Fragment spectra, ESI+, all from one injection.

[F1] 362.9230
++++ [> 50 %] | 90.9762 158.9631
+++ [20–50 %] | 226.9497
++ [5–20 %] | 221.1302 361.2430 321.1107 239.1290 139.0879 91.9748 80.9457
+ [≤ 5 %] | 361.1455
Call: Reads as inorganic or metal-containing ion. Elutes at 6.9 min.

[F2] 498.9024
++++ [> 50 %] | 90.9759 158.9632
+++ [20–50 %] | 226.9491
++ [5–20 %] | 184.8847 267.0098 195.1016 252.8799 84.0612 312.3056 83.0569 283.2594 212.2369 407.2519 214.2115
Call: Reads as inorganic or metal-containing ion. Elutes at 6.9 min.

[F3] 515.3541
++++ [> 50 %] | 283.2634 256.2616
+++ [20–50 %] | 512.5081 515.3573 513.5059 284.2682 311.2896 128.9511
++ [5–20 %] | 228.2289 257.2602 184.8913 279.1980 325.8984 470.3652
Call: No confident match or formula. Elutes at 6.9 min.

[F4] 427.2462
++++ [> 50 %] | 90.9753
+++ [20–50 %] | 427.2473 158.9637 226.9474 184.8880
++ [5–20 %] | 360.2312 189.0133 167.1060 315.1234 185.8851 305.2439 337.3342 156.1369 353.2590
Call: Ion formula probably C24H36NaO5+. This scan alone may not settle the call. Much of the strong signal is not assigned to this ion. Elutes at 6.9 min.

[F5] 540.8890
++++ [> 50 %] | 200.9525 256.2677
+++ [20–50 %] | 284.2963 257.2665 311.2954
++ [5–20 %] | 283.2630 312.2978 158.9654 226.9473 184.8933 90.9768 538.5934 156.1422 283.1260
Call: Reads as inorganic or metal-containing ion. This scan alone may not settle the call. Elutes at 6.8 min.

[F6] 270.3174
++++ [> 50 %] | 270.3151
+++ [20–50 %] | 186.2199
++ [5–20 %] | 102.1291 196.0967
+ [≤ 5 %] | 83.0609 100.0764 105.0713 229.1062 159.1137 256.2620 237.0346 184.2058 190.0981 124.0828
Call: The ion is C18H40N+. This scan alone may not settle the call. Elutes at 7.0 min.

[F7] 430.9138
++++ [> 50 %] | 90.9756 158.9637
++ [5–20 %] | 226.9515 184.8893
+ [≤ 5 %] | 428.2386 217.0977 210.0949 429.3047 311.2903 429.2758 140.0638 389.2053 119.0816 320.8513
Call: Probably not a sample metabolite as such: salt cluster ion, C6H6O12Na7+. Elutes at 7.0 min.

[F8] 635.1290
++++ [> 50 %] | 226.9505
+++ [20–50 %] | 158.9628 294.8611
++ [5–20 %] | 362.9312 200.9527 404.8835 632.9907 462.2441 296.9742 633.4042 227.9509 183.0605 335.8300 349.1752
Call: Reads as inorganic or metal-containing ion. This scan alone may not settle the call. Elutes at 6.9 min.

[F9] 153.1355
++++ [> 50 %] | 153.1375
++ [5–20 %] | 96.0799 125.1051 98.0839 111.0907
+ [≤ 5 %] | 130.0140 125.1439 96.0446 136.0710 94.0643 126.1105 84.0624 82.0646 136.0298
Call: Precursor loses C2H4 to 125.1051. Elutes at 6.9 min.

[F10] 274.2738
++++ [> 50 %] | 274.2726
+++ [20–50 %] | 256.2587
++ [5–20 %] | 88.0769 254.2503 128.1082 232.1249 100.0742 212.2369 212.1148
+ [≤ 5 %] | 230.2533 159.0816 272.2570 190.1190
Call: Ion C16H36NO2+, likely [M+H]+ of C16H35NO2; structure open. Elutes at 7.0 min.

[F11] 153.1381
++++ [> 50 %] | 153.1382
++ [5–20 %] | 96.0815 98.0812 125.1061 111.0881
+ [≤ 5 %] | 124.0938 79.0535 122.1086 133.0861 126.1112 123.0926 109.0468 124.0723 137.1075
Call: The ion is C9H17N2+. This scan alone may not settle the call. Elutes at 7.0 min.

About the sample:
MS platform: maXis
Method: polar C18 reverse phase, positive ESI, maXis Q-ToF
Run type: blank
Dataset: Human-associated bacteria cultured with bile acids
